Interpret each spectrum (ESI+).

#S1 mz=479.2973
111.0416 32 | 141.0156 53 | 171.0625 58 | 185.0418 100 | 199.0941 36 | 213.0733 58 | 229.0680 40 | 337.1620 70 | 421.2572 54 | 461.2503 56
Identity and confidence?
Ion formula probably C25H44NaO7+. Eluted at 892 s.
Annotated peaks: 111.0416 C4H8NaO2+; 141.0156 C4H6NaO4+; 171.0625 C6H12NaO4+; 185.0418 C6H10NaO5+; 199.0941 C8H16NaO4+; 213.0733 C8H14NaO5+; 229.0680 C8H14NaO6+; 337.1620 C16H26NaO6+

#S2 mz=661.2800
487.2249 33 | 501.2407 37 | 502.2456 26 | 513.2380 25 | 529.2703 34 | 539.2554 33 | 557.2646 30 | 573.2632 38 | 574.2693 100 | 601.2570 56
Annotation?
Losses from the precursor: C2H4O2 to 601.2570. Formula candidates: C33H45N2O10S+ 0.09. Eluted at 994 s.

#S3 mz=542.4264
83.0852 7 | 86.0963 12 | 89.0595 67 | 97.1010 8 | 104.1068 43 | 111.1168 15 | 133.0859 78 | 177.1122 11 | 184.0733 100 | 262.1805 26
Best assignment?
Small ions: 133.0859 C6H13O3+, 111.1168 C8H15+, 104.1068 C5H14NO+, 97.1010 C7H13+, 89.0595 C4H9O2+, 86.0963 C5H12N+, 83.0852 C6H11+. Possible markers: 133.0859 (polyethylene glycol unit), 104.1068 (choline), 89.0595 (polyethylene glycol unit). Eluted at 1030 s.

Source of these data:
Source given for the study: environmental samples
MS platform: Q Exactive
Preparation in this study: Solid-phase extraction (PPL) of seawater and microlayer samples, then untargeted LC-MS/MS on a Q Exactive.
Setting: seaspray mesocosm
Material: dissolved organic matter
Extract: solid-phase extraction (PPL)
Project: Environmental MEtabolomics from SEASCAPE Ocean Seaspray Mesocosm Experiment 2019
